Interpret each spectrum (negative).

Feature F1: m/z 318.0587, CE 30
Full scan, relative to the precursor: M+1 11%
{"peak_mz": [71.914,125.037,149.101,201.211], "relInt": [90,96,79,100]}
Best ion formula, uncertain: C9H17O10S-. The selected precursor is its M+1 isotope peak. Retention 49 s.

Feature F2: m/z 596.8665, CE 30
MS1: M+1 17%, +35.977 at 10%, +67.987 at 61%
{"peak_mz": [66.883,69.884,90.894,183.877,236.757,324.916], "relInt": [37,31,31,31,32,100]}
Reads as inorganic or metal-containing ion. Confidence 0.65. Retention 59 s.

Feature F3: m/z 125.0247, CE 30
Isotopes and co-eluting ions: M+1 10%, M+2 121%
{"peak_mz": [81.035,106.146,125.025], "relInt": [100,19,47], "annotation": ["C5H5O- (loss of CO2)","","precursor"]}
C6H5O3-; most likely C6H6O3 as [M-H]-. No structure assigned. This scan alone may not settle the call. Confidence 0.86. Retention 68 s.
Possible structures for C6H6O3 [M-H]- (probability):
4-Hydroxy-6-methyl-2-pyrone, Cc1cc(O)cc(=O)o1, p=0.31
5-Methyl-2-furancarboxylic acid, Cc1ccc(C(=O)O)o1, p=0.04
Cc1cc(=O)cc(O)o1, p=0.04
not listed, p=0.61

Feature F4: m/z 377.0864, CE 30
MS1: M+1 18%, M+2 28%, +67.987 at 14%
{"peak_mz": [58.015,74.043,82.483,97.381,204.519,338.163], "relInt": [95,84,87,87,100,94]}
Best ion formula, uncertain: C11H22O12P-. Some main peaks are unassigned, so the spectrum may be mixed. Retention 51 s.

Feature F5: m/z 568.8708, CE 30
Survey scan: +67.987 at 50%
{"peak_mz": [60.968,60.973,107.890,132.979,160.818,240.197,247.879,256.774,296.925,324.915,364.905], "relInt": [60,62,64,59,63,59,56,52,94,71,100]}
Reads as inorganic or metal-containing ion. Confidence 0.65. Retention 57 s.

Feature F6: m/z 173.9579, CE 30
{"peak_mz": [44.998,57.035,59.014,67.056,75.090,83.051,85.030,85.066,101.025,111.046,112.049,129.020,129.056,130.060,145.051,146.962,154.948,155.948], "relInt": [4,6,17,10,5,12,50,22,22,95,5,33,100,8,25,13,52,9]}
No confident match or formula. The spectrum may be mixed. Retention 70 s.

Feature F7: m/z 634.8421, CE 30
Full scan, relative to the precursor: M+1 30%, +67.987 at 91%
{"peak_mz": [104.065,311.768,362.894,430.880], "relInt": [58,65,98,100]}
Reads as inorganic or metal-containing ion. Confidence 0.65. Retention 57 s.

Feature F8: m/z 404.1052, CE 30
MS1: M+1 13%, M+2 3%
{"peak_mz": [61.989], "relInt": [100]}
Ranked ion formulas (unconfirmed): C25H14N3O3- (score 0.15, explains 59%). Retention 50 s.

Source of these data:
MS platform: Thermo Orbitrap Exploris 120
Group: thermophile
Material: sterilized milk culture
Method: negative ion mode
Treatment: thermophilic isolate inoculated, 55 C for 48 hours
Strain: isolate GR1
Run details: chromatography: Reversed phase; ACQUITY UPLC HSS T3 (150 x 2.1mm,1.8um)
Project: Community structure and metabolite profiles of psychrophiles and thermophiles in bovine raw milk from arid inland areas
